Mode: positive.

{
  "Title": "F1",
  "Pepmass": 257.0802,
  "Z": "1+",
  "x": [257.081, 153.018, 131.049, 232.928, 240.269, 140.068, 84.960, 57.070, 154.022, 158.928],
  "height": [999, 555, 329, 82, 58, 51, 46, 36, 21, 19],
  "label": ["precursor", "C7H5O4+", "C9H7O+", "", "", "", "", "", "", ""]
}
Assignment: Likely formula C15H12O4 ([M+H]+, ion C15H13O4+). Eluted at 4.4 min.
Candidates for C15H12O4 [M+H]+, with the chance of each: 0.12 O=C1CC(=C2C=CCC=C2)Oc2cc(O)cc(O)c21 (in silico); 0.08 O=C1C=C(O)CC(=O)C1=C(O)C=Cc1ccccc1 (in silico); 0.80 none of these

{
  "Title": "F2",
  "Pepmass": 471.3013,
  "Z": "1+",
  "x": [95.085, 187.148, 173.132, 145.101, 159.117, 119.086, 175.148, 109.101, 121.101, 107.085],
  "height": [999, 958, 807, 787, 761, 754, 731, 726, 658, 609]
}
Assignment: Low-mass fragments fit 173.132 C13H17+, 159.117 C12H15+, 145.101 C11H13+, 121.101 C9H13+, 119.086 C9H11+, 109.101 C8H13+, 107.085 C8H11+, 95.085 C7H11+. Ranked ion formulas (unconfirmed): C29H44O3P+ 0.11. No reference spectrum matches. Eluted at 4.3 min.

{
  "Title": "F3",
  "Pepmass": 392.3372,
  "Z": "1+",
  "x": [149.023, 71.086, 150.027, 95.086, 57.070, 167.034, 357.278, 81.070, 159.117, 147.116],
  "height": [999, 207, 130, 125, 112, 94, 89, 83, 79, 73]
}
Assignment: Low-mass fragments fit 159.117 C12H15+, 147.116 C11H15+, 95.086 C7H11+, 81.070 C6H9+, 71.086 C5H11+, 57.070 C4H9+. No formula scored well. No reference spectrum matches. Eluted at 4.4 min.

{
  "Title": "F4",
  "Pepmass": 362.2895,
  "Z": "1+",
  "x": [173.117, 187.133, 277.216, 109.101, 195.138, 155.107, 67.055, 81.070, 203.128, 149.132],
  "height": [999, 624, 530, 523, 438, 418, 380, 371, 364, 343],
  "label": ["C9H17O3+", "C10H19O3+", "C18H29O2+ (loss of CH11NO3)", "C8H13+", "C12H19O2+", "C9H15O2+", "C5H7+", "C6H9+", "C10H19O4+", "C11H17+"]
}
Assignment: Likely formula C19H36O5 ([M+NH4]+, ion C19H40NO5+). Likely class: Fatty Acyls. Eluted at 4.4 min.

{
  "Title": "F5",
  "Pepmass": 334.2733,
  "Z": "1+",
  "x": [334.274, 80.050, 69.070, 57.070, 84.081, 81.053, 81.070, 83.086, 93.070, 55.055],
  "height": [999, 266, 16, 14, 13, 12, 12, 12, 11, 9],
  "label": ["precursor", "C5H6N+", "C5H9+", "C4H9+", "C5H10N+", "", "C6H9+", "C6H11+", "C7H9+", ""]
}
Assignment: [M]+ of C21H36NO2; probably 16-pyridin-1-ium-1-ylhexadecanoic acid, O=C(O)CCCCCCCCCCCCCCC[n+]1ccccc1 or a near isomer. Eluted at 4.3 min.
Candidates for C21H36NO2 [M]+, with the chance of each: 0.73 16-pyridin-1-ium-1-ylhexadecanoic acid, O=C(O)CCCCCCCCCCCCCCC[n+]1ccccc1; 0.27 none of these

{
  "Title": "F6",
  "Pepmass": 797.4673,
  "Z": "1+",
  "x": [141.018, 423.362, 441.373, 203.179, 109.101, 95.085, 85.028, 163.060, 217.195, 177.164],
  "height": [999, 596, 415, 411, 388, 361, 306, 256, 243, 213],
  "label": ["C6H5O4+", "C30H47O+", "C30H49O2+", "C15H23+", "C8H13+", "C7H11+", "C4H5O2+", "C6H11O5+", "C16H25+", "C13H21+"]
}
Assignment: Tentatively Soyasaponin III, CC1(C)CC(O)C2(C)CCC3(C)C(=CCC4C5(C)CCC(OC6OC(C(=O)O)C(O)C(O)C6OC6OC(CO)C(O)C(O)C6O)C(C)(CO)C5CCC43C)C2C1 or a related isomer (C42H68O14, [M+H]+). Eluted at 4.4 min.
Candidates for C42H68O14 [M+H]+, with the chance of each: 0.29 Soyasaponin III, CC1(C)CC(O)C2(C)CCC3(C)C(=CCC4C5(C)CCC(OC6OC(C(=O)O)C(O)C(O)C6OC6OC(CO)C(O)C(O)C6O)C(C)(CO)C5CCC43C)C2C1; 0.71 none of these

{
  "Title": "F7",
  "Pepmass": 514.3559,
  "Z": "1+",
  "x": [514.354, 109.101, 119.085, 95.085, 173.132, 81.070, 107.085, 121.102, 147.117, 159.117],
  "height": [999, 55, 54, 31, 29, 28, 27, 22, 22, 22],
  "label": ["precursor", "C8H13+", "C9H11+", "C7H11+", "C13H17+", "C6H9+", "C8H11+", "C9H13+", "C11H15+", "C12H15+"]
}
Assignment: Best ion formula, uncertain: C31H48NO5+. This ion alone may not settle the call. Eluted at 4.3 min.

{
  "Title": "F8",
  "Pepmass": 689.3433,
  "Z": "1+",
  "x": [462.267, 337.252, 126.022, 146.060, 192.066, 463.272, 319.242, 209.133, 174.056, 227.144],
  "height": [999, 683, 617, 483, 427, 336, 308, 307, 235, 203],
  "label": ["", "", "C2H8NO3S+", "C9H8NO+", "C10H10NO3+", "", "", "", "C10H8NO2+", "C16H19O+"]
}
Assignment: Best ion formula, uncertain: C36H53N2O9S+. Eluted at 4.3 min.

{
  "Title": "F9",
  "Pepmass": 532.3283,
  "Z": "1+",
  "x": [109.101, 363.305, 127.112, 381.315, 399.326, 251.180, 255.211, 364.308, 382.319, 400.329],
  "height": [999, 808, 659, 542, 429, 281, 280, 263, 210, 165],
  "label": ["C8H13+", "", "C8H15O+", "", "", "C19H23+", "C19H27+", "", "", ""]
}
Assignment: Best ion formula, uncertain: C27H50NO7S+. Eluted at 4.3 min.

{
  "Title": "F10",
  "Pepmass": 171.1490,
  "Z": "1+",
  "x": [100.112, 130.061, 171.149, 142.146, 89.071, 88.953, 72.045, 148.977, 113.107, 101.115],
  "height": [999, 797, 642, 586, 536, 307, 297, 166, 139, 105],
  "label": ["C6H14N+ (loss of C3H5NO)", "", "precursor", "", "C3H9N2O+ (loss of C6H10)", "", "C3H6NO+ (loss of C6H13N)", "", "C6H13N2+ (loss of C3H6O)", ""]
}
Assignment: Likely formula C9H18N2O ([M+H]+, ion C9H19N2O+). Eluted at 4.4 min.
Candidates for C9H18N2O [M+H]+, with the chance of each: 0.25 2-amino-N-cyclohexylpropanamide, CC(N)C(=O)NC1CCCCC1; 0.12 1-Cyclohexyl-3-ethylurea, CCNC(=O)NC1CCCCC1; 0.63 none of these

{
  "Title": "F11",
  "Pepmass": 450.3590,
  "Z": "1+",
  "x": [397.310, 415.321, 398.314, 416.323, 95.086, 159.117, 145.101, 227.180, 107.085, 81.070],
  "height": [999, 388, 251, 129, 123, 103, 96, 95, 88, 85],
  "label": ["C27H41O2+ (loss of 2 H2O + NH3)", "C27H43O3+ (loss of H2O + NH3)", "", "", "C7H11+", "C12H15+", "C11H13+", "C17H23+", "C8H11+", "C6H9+"]
}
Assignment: Likely formula C27H44O4 ([M+NH4]+, ion C27H48NO4+). Likely class: Steroids and steroid derivatives. Eluted at 4.4 min.
Candidates for C27H44O4 [M+NH4]+, with the chance of each: 0.17 3beta,7alpha-Dihydroxy-5-cholestenoate, CC(CCCC(C)C1CCC2C3C(O)C=C4CC(O)CCC4(C)C3CCC12C)C(=O)O; 0.03 CC(CCCC(C)C1CCC2C3=CCC4CC(O)CCC4(C)C3CC(O)C21C)C(=O)O (in silico); 0.80 none of these

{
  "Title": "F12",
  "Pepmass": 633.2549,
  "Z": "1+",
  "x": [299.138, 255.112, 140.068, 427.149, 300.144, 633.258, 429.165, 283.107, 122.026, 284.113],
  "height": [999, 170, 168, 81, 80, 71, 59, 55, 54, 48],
  "label": ["C17H19N2O3+", "C15H15N2O2+", "", "", "", "precursor", "", "C16H15N2O3+", "", "C13H18NO6+"]
}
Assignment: Best ion formula, uncertain: C33H37N4O9+. Eluted at 4.3 min.

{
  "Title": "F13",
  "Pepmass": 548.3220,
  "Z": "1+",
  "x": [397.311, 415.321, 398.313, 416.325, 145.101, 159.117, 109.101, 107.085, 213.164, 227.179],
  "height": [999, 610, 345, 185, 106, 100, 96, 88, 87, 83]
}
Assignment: Likely formula C27H46O8S ([M+NH4]+, ion C27H50NO8S+). Eluted at 4.4 min.

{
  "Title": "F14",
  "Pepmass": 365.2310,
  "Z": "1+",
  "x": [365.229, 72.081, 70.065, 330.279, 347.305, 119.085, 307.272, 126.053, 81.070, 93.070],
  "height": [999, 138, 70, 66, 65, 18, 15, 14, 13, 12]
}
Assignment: Low-mass fragments fit 119.085 C9H11+, 93.070 C7H9+, 81.070 C6H9+, 72.081 C4H10N+, 70.065 C4H8N+. No formula scored well. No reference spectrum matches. Eluted at 4.3 min.

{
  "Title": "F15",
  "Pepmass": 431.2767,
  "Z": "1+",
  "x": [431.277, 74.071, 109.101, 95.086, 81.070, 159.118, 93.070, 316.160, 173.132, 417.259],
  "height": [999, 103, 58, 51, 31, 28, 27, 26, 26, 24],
  "label": ["precursor", "", "C8H13+", "C7H11+", "C6H9+", "C12H15+", "C7H9+", "", "C13H17+", "C23H38NaO5+ (loss of CH2)"]
}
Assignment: Ion formula C24H40NaO5+; adduct and structure open. This scan alone may not settle the call. Eluted at 4.3 min.

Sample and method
Organism: Mus musculus
MS platform: Q Exactive
Study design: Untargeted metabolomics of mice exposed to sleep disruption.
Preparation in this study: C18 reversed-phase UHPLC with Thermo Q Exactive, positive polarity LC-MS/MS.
Treatment: sleep disruption (group not specified)
Strain: C57BL/6N
Method: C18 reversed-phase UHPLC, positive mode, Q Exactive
Title: ONR MouseStudy
Tags: Sleep disruption
MassIVE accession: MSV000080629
